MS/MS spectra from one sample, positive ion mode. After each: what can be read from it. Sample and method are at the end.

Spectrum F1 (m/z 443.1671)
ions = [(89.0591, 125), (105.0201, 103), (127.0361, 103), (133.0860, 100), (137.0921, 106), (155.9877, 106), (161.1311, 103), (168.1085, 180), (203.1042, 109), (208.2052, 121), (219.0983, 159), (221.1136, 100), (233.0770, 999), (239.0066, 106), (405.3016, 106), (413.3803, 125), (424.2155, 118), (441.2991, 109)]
Tentative composition C22H28NaO8+. (p = 0.82). Retention 2.3 min.
Peak formulas, by exact mass: m/z 89.0591 C4H9O2+ | m/z 127.0361 C4H8NaO3+ | m/z 133.0860 C6H13O3+ | m/z 203.1042 C11H16NaO2+ | m/z 219.0983 C11H16NaO3+ | m/z 221.1136 C11H18NaO3+ | m/z 233.0770 C11H14NaO4+

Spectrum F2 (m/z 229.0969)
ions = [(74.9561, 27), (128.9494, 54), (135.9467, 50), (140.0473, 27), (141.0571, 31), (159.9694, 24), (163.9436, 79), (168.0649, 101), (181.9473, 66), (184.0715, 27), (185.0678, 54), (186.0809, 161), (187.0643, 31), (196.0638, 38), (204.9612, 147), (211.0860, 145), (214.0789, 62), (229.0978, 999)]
Ion C13H13N2O2+, likely [M+H]+ of C13H12N2O2; structure open. Retention 2.5 min.

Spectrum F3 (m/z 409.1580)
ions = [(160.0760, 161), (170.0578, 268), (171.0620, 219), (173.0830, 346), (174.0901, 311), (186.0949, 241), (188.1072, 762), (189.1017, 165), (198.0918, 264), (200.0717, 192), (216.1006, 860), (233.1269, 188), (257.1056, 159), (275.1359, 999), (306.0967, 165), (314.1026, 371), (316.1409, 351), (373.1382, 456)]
Losses from the precursor: 2 H2O to 373.1382, C6H8O6 to 233.1269. Retention 2.5 min.

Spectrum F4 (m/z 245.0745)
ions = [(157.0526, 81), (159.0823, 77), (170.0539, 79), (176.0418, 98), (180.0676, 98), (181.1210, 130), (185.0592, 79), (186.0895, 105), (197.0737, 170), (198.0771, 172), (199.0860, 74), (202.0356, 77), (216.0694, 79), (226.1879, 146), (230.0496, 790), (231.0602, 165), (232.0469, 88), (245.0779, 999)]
Tentative formulas, best first: C13H13N2OS+ 0.17. Retention 2.6 min.

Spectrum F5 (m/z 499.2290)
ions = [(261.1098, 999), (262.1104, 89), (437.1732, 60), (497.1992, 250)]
Tentative composition C26H36NaO8+. (p = 0.88). Retention 2.9 min.
Peak formulas, by exact mass: m/z 261.1098 C13H18NaO4+

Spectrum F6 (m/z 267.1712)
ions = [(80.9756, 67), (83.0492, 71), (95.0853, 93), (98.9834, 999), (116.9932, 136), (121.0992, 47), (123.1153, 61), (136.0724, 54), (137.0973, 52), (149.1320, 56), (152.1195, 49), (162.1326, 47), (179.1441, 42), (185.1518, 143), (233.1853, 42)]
Tentatively Tributyl phosphate, CCCCOP(=O)(OCCCC)OCCCC or a related isomer (C12H27O4P, [M+H]+). Class: Organic phosphoric acids and derivatives. (p = 0.58). Retention 3.6 min.
Peak formulas, by exact mass: m/z 83.0492 C5H7O+ | m/z 95.0853 C7H11+ | m/z 98.9834 H4O4P+ | m/z 149.1320 C11H17+ | m/z 179.1441 C12H19O+ (H9O3P lost)
Candidates for C12H27O4P [M+H]+, with the chance of each: 0.17 Tributyl phosphate, CCCCOP(=O)(OCCCC)OCCCC | 0.83 something else

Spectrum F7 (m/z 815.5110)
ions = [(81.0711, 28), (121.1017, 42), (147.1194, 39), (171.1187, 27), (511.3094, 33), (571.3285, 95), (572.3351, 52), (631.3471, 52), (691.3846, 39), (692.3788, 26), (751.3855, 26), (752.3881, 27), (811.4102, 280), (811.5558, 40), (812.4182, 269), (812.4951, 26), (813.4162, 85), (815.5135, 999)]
Fragments with one fitting formula: 121.1017 C9H13+. Retention 4.3 min.

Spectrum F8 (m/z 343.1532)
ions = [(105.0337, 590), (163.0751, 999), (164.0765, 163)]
Unknown. Retention 4.4 min.

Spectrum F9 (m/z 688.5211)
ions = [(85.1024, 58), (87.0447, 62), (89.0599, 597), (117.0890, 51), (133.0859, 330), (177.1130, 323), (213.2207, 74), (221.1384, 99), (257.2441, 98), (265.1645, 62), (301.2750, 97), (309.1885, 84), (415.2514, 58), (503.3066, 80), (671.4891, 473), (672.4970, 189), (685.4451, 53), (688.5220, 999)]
Tentatively CCCCCCCCCCCCOCCOCCOCCOCCOCCOCCOCCOCCOCCOCCOCCO or a related isomer (C34H70O12, [M+NH4]+). Class: Organooxygen compounds. (p = 0.52). Retention 4.5 min.
Peak formulas, by exact mass: m/z 87.0447 C4H7O2+ | m/z 89.0599 C4H9O2+ | m/z 133.0859 C6H13O3+ | m/z 177.1130 C8H17O4+ | m/z 213.2207 C14H29O+ | m/z 221.1384 C10H21O5+ | m/z 265.1645 C12H25O6+ | m/z 301.2750 C18H37O3+ | m/z 415.2514 C18H39O10+ | m/z 503.3066 C22H47O12+ | m/z 688.5220 C34H74NO12+ precursor
Candidates for C34H70O12 [M+NH4]+, with the chance of each: 0.39 CCCCCCCCCCCCOCCOCCOCCOCCOCCOCCOCCOCCOCCOCCOCCO | 0.61 something else

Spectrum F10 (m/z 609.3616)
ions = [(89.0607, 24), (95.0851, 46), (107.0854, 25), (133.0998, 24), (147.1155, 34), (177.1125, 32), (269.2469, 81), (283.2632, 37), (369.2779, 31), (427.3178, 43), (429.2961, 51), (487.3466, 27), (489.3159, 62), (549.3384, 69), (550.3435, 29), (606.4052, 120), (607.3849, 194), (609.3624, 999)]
Tentative composition C33H53O10+. A better scan would help confirm this. Retention 5.2 min.

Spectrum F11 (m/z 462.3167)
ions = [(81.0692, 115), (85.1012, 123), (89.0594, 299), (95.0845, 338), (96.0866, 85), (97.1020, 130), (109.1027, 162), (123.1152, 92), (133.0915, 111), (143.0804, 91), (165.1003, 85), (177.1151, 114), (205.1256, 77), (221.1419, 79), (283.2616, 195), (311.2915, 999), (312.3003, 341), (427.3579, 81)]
Fragments with one fitting formula: 97.1020 C7H13+, 89.0594 C4H9O2+, 85.1012 C6H13+, 81.0692 C6H9+. Tentative formulas, best first: C22H44N3O7+ 0.10. Retention 5.9 min.

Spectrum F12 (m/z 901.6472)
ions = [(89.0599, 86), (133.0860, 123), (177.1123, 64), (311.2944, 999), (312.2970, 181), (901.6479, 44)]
Tentative composition C46H93O16+. (p = 0.62). Retention 5.9 min.
Peak formulas, by exact mass: m/z 89.0599 C4H9O2+ | m/z 133.0860 C6H13O3+ | m/z 177.1123 C8H17O4+ | m/z 311.2944 C20H39O2+ | m/z 901.6479 C46H93O16+ precursor
Candidates for C46H92O16 [M+H]+, with the chance of each: 0.49 CCCCCCCCCCCCCCCCCC(=O)OCCOCCOCCOCCOCCOCCOCCOCCOCCOCCOCCOCCOCCOCCO | 0.51 something else

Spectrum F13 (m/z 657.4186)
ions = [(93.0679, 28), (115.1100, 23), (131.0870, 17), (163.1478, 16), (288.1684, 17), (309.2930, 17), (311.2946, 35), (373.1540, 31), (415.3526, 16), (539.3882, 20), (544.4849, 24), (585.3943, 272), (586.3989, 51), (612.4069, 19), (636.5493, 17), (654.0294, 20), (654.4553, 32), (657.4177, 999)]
Fragments with one fitting formula: 163.1478 C12H19+. Retention 6.7 min.

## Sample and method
Organism: Homo sapiens
Mass spectrometer: maXis
Sample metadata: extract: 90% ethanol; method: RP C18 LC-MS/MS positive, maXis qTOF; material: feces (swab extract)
Data set: AMG 500 antibiotics 09222016
Tags: Fecal, American Gut, antibiotic
